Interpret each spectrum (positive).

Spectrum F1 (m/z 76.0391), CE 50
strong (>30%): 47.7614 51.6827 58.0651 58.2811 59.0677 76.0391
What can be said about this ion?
Best ion formula, uncertain: C2H6NO2+. Some main peaks are unassigned, so the spectrum may be mixed. RT 17.2 min.

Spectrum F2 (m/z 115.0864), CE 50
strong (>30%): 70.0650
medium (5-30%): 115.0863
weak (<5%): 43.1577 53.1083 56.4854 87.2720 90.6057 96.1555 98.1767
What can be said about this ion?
Mass differences fit CH3NO to 70.0650. Ion formula C5H11N2O+; adduct and structure open. This scan alone may not settle the call. Estimated probability 0.98. RT 17.2 min.
Structure candidates, most likely first: Ornithine, NCCCC(N)C(=O)O as [M+H-H2O]+ 30%; prolinamide, NC(=O)C1CCCN1 as [M+H]+ 7%; 3-aminopiperidin-2-one, NC1CCCNC1=O as [M+H]+ 4%; other 59%

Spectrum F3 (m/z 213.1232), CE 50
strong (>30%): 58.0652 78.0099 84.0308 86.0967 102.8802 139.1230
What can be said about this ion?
Mass differences fit C2H2O3 to 139.1230. Best ion formula, uncertain: C10H17N2O3+. Estimated probability 0.68. RT 17.2 min.

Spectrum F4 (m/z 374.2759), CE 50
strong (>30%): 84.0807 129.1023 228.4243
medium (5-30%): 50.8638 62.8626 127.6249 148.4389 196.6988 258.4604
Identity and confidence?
C17H36N5O4+; most likely C17H35N5O4 as [M+H]+. No structure assigned. Some main peaks are unassigned, so the spectrum may be mixed. RT 17.2 min.

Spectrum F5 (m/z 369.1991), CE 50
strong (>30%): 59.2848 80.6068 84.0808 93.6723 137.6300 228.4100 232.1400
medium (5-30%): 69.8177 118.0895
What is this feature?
Ion formula C14H25N8O4+; adduct and structure open. This scan alone may not settle the call. Some main peaks are unassigned, so the spectrum may be mixed. RT 17.2 min.

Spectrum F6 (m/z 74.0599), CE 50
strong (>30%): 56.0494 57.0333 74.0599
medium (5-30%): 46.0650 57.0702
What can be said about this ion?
Mass differences fit NH3 to 57.0333, H2O to 56.0494, CO to 46.0650. C3H8NO+; most likely C3H7NO as [M+H]+. No structure assigned. Estimated probability 0.89. RT 17.2 min.
Structure candidates for C3H7NO [M+H]+, most likely first: Aminoacetone, CC(=O)CN 39%; Propanamide, CCC(N)=O 9%; 2-aminoprop-2-en-1-ol, C=C(N)CO 3%; other 49%

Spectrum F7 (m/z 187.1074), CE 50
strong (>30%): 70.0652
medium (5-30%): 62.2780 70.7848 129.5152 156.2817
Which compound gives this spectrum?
Ion formula C8H15N2O3+; adduct and structure open. This scan alone may not settle the call. Estimated probability 0.96. RT 17.2 min.
Structure candidates for C8H14N2O3 [M+H]+, most likely first: Alanyl-proline, CC(N)C(=O)N1CCCC1C(=O)O 11%; Methyl prolylglycinate, COC(=O)CNC(=O)C1CCCN1 5%; other 84%

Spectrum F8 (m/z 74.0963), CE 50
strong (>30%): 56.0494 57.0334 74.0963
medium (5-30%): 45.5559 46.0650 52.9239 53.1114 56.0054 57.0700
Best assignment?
C4H12N+; most likely C4H11N as [M+H]+. No structure assigned. The spectrum may be mixed. RT 17.2 min.

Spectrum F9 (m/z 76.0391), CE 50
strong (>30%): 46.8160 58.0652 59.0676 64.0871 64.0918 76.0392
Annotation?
Best ion formula, uncertain: C2H6NO2+. Some main peaks are unassigned, so the spectrum may be mixed. RT 17.2 min.

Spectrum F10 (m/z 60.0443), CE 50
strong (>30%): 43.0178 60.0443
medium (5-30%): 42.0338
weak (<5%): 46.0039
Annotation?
Mass differences fit NH3 to 43.0178, H2O to 42.0338. Ion formula C2H6NO+; adduct and structure open. Estimated probability 0.99. RT 17.2 min.

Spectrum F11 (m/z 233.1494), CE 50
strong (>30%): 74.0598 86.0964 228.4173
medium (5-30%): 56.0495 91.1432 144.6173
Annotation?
C10H21N2O4+; most likely C10H20N2O4 as [M+H]+. No structure assigned. Estimated probability 0.99. RT 17.2 min.
Structure candidates for C10H20N2O4 [M+H]+, most likely first: Threonylleucine, CC(C)CC(NC(=O)C(N)C(C)O)C(=O)O 11%; Thr-Ile, CCC(C)C(NC(=O)C(N)C(C)O)C(=O)O 5%; other 84%

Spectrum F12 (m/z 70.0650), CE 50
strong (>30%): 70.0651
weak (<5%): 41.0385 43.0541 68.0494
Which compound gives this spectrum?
Mass differences fit HCN to 43.0541. Ion formula C4H8N+; adduct and structure open. Estimated probability 0.99. RT 17.3 min.

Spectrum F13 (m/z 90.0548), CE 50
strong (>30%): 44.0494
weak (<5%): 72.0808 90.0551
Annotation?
Mass differences fit CH2O2 to 44.0494. C3H8NO2+; most likely C3H7NO2 as [M+H]+. No structure assigned. Estimated probability 0.76. RT 17.2 min.
Structure candidates for C3H7NO2 [M+H]+, most likely first: Alanine, CC(N)C(=O)O 34%; beta-Alanine, NCCC(=O)O 4%; Sarcosine, CNCC(=O)O 4%; other 58%

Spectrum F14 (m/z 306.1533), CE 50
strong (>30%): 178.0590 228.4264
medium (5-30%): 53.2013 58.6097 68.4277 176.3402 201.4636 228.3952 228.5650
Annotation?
Ion formula C12H21N5NaO3+; adduct and structure open. Another ion of the same compound would help confirm this. Some main peaks are unassigned, so the spectrum may be mixed. RT 17.2 min.

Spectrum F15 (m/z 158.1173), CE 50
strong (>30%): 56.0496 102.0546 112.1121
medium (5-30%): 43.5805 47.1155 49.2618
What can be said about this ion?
Mass differences fit CH2O2 to 112.1121, C4H8 to 102.0546. C8H16NO2+; most likely C8H15NO2 as [M+H]+. No structure assigned. Estimated probability 0.91. RT 17.2 min.

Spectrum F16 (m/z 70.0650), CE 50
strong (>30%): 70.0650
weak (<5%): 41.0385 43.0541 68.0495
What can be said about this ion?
Mass differences fit HCN to 43.0541. Ion formula C4H8N+; adduct and structure open. Estimated probability 0.99. RT 17.2 min.

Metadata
Acquired on: Thermo Orbitrap Exploris 240
Run type: pooled QC
This injection: material: Bacterial cells
Data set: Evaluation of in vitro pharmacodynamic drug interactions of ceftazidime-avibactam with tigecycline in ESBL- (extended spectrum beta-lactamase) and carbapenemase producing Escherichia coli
